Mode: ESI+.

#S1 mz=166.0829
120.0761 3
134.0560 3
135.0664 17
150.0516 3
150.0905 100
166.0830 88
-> Best ion formula, uncertain: C7H13NNaO2+. This ion alone may not settle the call. Elutes at 16 s.

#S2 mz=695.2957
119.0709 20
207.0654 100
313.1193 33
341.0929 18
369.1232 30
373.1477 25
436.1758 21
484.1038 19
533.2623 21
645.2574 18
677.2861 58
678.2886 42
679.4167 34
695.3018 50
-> Precursor loses H2O to 677.2861. Tentative formulas, best first: C37H44FN2O10+, score 0.75; C40H43N2O9+, score 0.14. If right, neutral C37H43FN2O10, [M+H]+. Under C37H44FN2O10+: main product ions: 677.2861 C37H42FN2O9+, 645.2574 C36H38FN2O8+, 484.1038 C24H19FNO9+, 119.0709 C5H11O3+. Elutes at 162 s.

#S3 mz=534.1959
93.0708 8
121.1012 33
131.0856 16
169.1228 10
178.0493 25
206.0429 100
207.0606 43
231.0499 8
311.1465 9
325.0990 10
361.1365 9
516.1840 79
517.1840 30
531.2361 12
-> Precursor loses H2O to 516.1840. Fragments with one fitting formula: 131.0856 C10H11+, 121.1012 C9H13+, 93.0708 C7H9+. Tentative formulas, best first: C21H32N3O13+, score 0.13. Elutes at 176 s.

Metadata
Sample origin: Citrus sinensis
Instrument: maXis 4G
This injection: material: leaf; extract: ethanol (100%)
Data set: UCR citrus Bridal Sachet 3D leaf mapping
Tags: citrus, orange, HLB, greening, leaf
Repository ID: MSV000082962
